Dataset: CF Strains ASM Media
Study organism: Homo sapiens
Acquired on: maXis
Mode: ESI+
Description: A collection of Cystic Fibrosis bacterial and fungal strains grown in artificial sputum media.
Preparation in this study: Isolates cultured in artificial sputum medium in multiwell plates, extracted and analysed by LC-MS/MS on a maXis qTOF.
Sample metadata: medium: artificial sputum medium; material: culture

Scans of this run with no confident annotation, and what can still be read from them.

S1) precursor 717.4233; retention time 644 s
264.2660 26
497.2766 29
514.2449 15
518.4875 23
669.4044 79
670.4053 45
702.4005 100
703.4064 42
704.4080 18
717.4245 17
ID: No annotation.

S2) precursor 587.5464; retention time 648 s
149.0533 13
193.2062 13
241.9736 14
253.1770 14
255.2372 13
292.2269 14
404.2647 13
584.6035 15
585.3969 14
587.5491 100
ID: Best ion formula, uncertain: C36H72N2NaO2+. This ion alone may not settle the call. Much of the strong signal is not assigned to this ion.

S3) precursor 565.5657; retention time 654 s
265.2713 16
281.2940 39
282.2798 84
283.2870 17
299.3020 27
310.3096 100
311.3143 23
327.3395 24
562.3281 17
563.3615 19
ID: Best ion formula, uncertain: C36H73N2O2+.

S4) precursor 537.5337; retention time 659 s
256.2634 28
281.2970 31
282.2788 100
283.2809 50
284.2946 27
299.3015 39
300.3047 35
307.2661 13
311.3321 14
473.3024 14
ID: Best ion formula, uncertain: C34H69N2O2+. A better scan would help confirm this.

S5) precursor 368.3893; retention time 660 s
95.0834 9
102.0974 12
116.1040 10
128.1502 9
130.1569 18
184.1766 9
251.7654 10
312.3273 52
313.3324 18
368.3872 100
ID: Best ion formula, uncertain: C24H50NO+.

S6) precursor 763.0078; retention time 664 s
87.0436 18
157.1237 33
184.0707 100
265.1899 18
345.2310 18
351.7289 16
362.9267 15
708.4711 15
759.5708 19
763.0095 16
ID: Small ions: 157.1237 C9H17O2+, 87.0436 C4H7O2+.

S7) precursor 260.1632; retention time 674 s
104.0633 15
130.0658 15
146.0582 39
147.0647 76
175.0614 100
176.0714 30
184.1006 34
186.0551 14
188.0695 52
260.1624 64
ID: Tentatively 2-heptyl-3-hydroxy-4(1H)-Quinolone, CCCCCCCc1nc2ccccc2c(O)c1O (C16H21NO2, [M+H]+). Much of the strong signal is not assigned to this ion.

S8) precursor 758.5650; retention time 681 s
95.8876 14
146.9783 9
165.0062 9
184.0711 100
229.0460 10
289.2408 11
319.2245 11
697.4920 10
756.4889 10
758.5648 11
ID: The ion is C42H81NO8P+. A better scan would help confirm this.
